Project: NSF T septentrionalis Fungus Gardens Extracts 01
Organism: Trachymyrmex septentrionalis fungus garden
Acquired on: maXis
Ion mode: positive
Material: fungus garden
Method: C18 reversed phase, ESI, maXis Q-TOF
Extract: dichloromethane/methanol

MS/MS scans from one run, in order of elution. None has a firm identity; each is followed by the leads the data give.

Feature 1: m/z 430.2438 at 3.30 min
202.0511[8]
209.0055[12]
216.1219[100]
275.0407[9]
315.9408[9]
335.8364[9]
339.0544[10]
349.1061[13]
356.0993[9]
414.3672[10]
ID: Tentatively COC(=O)CCC(=O)OCCN1C(C)(C)CC(OC(=O)CCC(=O)OC)CC1(C)C (C21H35NO8, [M+H]+). A better scan would help confirm this.
Peaks:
  216.1219 = C10H18NO4+
Ranked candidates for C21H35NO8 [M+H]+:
  COC(=O)CCC(=O)OCCN1C(C)(C)CC(OC(=O)CCC(=O)OC)CC1(C)C 0.57
  not listed 0.43

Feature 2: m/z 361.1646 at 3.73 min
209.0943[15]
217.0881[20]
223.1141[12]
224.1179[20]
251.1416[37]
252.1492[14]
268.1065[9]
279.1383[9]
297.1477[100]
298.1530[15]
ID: C20H25O6+; most likely C20H24O6 as [M+H]+. No structure assigned. A better scan would help confirm this.
Peaks:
  297.1477 = C19H21O3+ (loss of CH2O2 + H2O)
  279.1383 = C19H19O2+ (loss of CH6O4)
  251.1416 = C18H19O+ (loss of C2H6O5)

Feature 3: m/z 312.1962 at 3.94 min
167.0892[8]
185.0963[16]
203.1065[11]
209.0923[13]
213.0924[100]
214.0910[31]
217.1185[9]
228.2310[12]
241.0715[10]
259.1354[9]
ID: Ion formula probably C20H26NO2+. A better scan would help confirm this.

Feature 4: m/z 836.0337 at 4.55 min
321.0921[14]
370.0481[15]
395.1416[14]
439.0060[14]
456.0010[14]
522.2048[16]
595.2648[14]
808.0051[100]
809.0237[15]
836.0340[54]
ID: Neutral losses: HCN to 809.0237, C2H4 to 808.0051.

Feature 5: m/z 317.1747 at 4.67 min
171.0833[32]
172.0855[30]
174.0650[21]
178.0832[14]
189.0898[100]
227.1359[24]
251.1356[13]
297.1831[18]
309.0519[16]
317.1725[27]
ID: Ion formula probably C19H25O4+. Some main peaks are unassigned, so the spectrum may be mixed.

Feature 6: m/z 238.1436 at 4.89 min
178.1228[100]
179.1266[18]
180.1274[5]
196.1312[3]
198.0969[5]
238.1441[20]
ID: Ion formula probably C13H20NO3+.
Peaks:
  238.1441 = C13H20NO3+ precursor
  178.1228 = C11H16NO+ (loss of C2H4O2)

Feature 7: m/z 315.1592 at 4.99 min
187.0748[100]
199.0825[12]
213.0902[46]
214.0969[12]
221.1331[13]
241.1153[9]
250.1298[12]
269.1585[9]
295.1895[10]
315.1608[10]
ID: C19H23O4+; most likely C19H22O4 as [M+H]+. No structure assigned.
Peaks:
  315.1608 = C19H23O4+ precursor
  221.1331 = C17H17+ (loss of C2H6O4)
  213.0902 = C14H13O2+ (loss of C5H10O2)
  187.0748 = C12H11O2+ (loss of C7H12O2)

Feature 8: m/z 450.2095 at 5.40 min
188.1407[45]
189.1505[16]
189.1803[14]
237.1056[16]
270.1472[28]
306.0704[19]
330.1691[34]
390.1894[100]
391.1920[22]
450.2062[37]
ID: Neutral losses: C2H4O2 to 390.1894, C6H12O6 to 270.1472.

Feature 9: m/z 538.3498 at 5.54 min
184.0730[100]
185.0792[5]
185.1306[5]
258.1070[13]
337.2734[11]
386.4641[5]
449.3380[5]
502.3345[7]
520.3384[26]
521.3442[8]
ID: Likely the lipid LPC 18:1;O (C26H52NO8P, [M+H]+).
Peaks:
  520.3384 = C26H51NO7P+ (loss of H2O)
  449.3380 = C24H50O5P+ (loss of C2H3NO3)
  337.2734 = C21H37O3+
  184.0730 = C5H15NO4P+

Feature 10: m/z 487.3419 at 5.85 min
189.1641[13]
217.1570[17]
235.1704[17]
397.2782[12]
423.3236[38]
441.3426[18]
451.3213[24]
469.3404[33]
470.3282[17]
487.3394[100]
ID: The ion is C30H47O5+.

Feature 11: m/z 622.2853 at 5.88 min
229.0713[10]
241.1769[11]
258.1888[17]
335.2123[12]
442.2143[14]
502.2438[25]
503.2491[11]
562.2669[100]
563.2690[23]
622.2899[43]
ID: Ion formula probably C29H45NNaO12+. A better scan would help confirm this.
Peaks:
  622.2899 = C29H45NNaO12+ precursor
  562.2669 = C29H40NO10+ (loss of H5NaO2)
  502.2438 = C27H36NO8+ (loss of C2H9NaO4)
  241.1769 = C12H26NaO3+
  229.0713 = C10H13O6+

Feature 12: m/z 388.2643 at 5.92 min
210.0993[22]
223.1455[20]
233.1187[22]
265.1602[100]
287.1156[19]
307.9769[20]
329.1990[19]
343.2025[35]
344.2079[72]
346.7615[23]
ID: Ion formula probably C27H34NO+. A better scan would help confirm this.

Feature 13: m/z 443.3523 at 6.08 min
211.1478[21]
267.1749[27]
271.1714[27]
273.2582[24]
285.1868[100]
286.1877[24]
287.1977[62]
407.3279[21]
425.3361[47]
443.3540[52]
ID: Ion formula probably C29H47O3+.

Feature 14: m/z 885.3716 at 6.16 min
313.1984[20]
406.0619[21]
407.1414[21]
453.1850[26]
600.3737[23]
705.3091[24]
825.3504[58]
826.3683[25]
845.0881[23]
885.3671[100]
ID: Neutral losses: C2H4O2 to 825.3504, C6H12O6 to 705.3091.

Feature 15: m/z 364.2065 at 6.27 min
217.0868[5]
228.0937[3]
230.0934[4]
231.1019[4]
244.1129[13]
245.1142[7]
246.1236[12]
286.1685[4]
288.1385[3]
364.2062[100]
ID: Ion formula probably C27H26N+. A better scan would help confirm this.

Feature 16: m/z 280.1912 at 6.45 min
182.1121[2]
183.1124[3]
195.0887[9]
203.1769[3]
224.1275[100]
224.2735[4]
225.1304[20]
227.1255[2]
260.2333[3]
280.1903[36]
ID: C16H26NO3+; most likely C16H25NO3 as [M+H]+. No structure assigned. A better scan would help confirm this.
Peaks:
  280.1903 = C16H26NO3+ precursor
  224.1275 = C12H18NO3+ (loss of C4H8)

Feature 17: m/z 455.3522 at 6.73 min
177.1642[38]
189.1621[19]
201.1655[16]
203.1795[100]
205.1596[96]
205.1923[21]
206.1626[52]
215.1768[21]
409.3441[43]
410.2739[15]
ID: The ion is C30H47O3+. A better scan would help confirm this.

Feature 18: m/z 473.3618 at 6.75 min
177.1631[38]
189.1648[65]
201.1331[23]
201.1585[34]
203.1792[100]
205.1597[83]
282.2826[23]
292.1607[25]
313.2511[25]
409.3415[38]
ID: The ion is C30H49O4+. Some main peaks are unassigned, so the spectrum may be mixed.

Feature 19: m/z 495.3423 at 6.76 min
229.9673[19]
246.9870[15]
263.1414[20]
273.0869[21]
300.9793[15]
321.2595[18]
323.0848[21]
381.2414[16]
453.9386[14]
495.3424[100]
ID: Ion formula probably C30H48NaO4+. A better scan would help confirm this. Some main peaks are unassigned, so the spectrum may be mixed.

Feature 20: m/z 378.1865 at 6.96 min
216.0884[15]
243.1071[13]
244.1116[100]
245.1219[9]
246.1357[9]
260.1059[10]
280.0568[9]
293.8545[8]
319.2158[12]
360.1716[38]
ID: Ion formula probably C27H24NO+. A better scan would help confirm this.
Peaks:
  260.1059 = C18H14NO+ (loss of C9H10)
  244.1116 = C18H14N+ (loss of C9H10O)

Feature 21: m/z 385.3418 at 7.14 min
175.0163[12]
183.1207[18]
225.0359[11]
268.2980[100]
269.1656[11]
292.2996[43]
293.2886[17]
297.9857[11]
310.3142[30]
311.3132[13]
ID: Ion formula probably C22H45N2O3+.

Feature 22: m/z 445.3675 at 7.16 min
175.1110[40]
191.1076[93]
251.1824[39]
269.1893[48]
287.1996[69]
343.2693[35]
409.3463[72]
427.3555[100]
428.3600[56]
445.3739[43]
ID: The ion is C29H49O3+.

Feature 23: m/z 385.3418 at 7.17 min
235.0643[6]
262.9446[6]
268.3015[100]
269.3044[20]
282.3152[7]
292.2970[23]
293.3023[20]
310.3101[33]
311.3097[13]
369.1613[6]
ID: Ion formula probably C22H45N2O3+. A better scan would help confirm this.

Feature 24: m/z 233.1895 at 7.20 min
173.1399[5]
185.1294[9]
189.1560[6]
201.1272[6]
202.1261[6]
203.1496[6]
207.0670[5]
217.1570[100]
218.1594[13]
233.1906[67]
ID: The ion is C16H25O+. A better scan would help confirm this.

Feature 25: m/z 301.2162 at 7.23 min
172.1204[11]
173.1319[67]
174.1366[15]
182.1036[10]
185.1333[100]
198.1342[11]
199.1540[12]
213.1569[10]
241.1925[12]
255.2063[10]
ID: C20H29O2+; most likely C20H28O2 as [M+H]+. No structure assigned. Class: Prenol lipids.
Peaks:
  185.1333 = C14H17+ (loss of C6H12O2)
  173.1319 = C13H17+ (loss of C7H12O2)

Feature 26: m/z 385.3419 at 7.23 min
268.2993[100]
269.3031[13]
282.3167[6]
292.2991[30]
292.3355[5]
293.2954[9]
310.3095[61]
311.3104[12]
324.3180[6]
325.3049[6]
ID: Ion formula probably C22H45N2O3+. A better scan would help confirm this.
Peaks:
  310.3095 = C20H40NO+ (loss of C2H5NO2)
  293.2954 = C19H37N2+ (loss of C3H8O3)
  292.2991 = C20H38N+ (loss of C2H7NO3)
  268.2993 = C18H38N+ (loss of C4H7NO3)

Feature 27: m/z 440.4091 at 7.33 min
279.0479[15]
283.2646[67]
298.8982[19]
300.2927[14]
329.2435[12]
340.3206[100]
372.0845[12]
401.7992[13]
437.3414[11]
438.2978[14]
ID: Ion formula probably C27H54NO3+.

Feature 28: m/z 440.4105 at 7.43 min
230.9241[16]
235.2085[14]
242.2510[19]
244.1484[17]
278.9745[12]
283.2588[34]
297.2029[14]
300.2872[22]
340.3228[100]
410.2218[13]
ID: Ion formula probably C27H54NO3+. A better scan would help confirm this. Some main peaks are unassigned, so the spectrum may be mixed.

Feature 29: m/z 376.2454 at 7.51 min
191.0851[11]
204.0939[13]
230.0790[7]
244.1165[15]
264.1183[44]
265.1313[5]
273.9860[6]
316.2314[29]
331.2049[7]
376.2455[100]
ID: Ion formula probably C20H35NNaO4+. A better scan would help confirm this.

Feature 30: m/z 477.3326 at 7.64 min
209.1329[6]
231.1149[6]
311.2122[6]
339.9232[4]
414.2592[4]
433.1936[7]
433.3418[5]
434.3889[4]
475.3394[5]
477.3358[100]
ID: The ion is C30H46NaO3+. Another ion of the same compound would help confirm this.
